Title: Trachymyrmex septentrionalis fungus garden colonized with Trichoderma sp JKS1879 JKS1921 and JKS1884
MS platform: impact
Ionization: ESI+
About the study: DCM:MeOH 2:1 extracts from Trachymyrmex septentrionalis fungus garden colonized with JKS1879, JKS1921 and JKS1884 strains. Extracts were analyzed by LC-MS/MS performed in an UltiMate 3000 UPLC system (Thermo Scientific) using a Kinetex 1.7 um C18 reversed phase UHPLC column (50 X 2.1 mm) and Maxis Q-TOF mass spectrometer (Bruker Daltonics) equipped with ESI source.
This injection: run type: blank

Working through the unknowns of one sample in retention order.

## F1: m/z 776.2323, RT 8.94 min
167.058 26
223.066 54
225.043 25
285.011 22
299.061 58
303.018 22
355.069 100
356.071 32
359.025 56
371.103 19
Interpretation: Likely siloxane background ion.

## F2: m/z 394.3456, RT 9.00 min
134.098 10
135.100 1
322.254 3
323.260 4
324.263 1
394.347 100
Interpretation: [M+H]+ of C28H43N, probably DODPA, CC(C)(C)CC(C)(C)c1ccc(Nc2ccc(C(C)(C)CC(C)(C)C)cc2)cc1.
Structure candidates for C28H43N [M+H]+, most likely first: DODPA, CC(C)(C)CC(C)(C)c1ccc(Nc2ccc(C(C)(C)CC(C)(C)C)cc2)cc1 0.71 | CCCCCC(C)(C)c1ccc(Nc2ccc(C(C)(C)CCCCC)cc2)cc1 0.12 | CCC(C)(C)C(C)(C)c1ccc(Nc2ccc(C(C)(C)C(C)(C)CC)cc2)cc1 0.04 | not listed 0.13

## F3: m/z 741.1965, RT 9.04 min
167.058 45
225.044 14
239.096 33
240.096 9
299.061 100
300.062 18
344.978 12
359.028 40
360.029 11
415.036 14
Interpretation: Likely siloxane background ion.

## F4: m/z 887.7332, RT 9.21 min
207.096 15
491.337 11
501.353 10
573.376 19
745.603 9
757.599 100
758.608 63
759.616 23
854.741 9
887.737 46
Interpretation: Unassigned.

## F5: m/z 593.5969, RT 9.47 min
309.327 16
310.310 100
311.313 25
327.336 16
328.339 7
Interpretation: Ion formula probably C38H77N2O2+. This spectrum alone may not be enough to confirm it.
Structure candidates for C38H76N2O2 [M+H]+, most likely first: CCCCCCCCCCCCCCCCCC(=O)NCCNC(=O)CCCCCCCCCCCCCCCCC 0.45 | N-(2-aminoethyl)-N-octadecanoyloctadecanamide, CCCCCCCCCCCCCCCCCC(=O)N(CCN)C(=O)CCCCCCCCCCCCCCCCC 0.03 | not listed 0.52

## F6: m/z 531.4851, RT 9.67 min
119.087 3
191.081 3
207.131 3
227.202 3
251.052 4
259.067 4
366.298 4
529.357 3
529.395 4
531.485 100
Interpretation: The ion is C32H64N2NaO2+. Another ion of the same compound would help confirm this.

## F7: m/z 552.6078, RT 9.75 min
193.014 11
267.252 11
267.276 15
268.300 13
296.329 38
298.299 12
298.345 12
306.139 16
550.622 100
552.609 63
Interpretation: Ion formula probably C37H78NO+. This scan alone may not settle the call.

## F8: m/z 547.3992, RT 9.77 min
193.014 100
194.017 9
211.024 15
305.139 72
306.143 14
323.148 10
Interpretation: Likely formula C33H54O6 ([M+H]+, ion C33H55O6+).
Structure candidates for C33H54O6 [M+H]+, most likely first: Tris(2-ethylhexyl)trimellitate, CCCCC(CC)COC(=O)c1ccc(C(=O)OCC(CC)CCCC)c(C(=O)OCC(CC)CCCC)c1 0.27 | trioctyl benzene-1,2,4-tricarboxylate, CCCCCCCCOC(=O)c1ccc(C(=O)OCCCCCCCC)c(C(=O)OCCCCCCCC)c1 0.19 | tris(6-methylheptyl) benzene-1,2,4-tricarboxylate, CC(C)CCCCCOC(=O)c1ccc(C(=O)OCCCCCC(C)C)c(C(=O)OCCCCCC(C)C)c1 0.05 | trioctan-2-yl benzene-1,2,4-tricarboxylate, CCCCCCC(C)OC(=O)c1ccc(C(=O)OC(C)CCCCCC)c(C(=O)OC(C)CCCCCC)c1 0.04 | not listed 0.45

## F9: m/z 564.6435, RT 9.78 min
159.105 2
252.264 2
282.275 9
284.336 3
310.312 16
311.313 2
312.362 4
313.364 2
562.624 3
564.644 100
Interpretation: Ion formula probably C39H82N+.

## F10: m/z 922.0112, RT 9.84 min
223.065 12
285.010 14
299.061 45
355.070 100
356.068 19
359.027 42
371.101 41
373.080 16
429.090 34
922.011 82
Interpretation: Likely siloxane background ion.

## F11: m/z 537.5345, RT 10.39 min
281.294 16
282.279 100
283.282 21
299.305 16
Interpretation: [M+H]+ of C34H68N2O2; a weak lead is N-[2-(hexadecanoylamino)ethyl]hexadecanamide, CCCCCCCCCCCCCCCC(=O)NCCNC(=O)CCCCCCCCCCCCCCC or something close to it.
Structure candidates for C34H68N2O2 [M+H]+, most likely first: N-[2-(hexadecanoylamino)ethyl]hexadecanamide, CCCCCCCCCCCCCCCC(=O)NCCNC(=O)CCCCCCCCCCCCCCC 0.68 | not listed 0.32

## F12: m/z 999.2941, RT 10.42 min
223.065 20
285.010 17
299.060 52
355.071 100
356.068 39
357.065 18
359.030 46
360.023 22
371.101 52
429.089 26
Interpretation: Likely siloxane background ion.

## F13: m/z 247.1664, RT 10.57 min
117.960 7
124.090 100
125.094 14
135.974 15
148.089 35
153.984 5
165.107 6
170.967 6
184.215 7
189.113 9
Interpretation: Ion formula probably C12H19N6+. This spectrum alone may not be enough to confirm it. Some main peaks are unassigned, so the spectrum may be mixed.

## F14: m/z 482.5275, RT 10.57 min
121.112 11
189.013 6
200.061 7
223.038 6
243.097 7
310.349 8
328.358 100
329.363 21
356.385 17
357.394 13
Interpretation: Tentative formulas, best first: C32H68NO+ (23% of fragment height).

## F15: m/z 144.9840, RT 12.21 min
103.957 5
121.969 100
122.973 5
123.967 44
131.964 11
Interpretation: Ion formula probably C5H2N2NaS+. This scan alone may not settle the call. Some main peaks are unassigned, so the spectrum may be mixed.

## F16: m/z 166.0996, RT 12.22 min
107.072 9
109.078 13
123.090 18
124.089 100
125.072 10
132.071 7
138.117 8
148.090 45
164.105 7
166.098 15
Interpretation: Mass differences fit H2O to 148.090, C2H2O to 124.089.

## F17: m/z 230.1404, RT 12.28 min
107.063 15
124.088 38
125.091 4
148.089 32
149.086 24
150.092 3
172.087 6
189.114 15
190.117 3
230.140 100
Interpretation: Ion formula probably C12H16N5+. Another ion of the same compound would help confirm this.
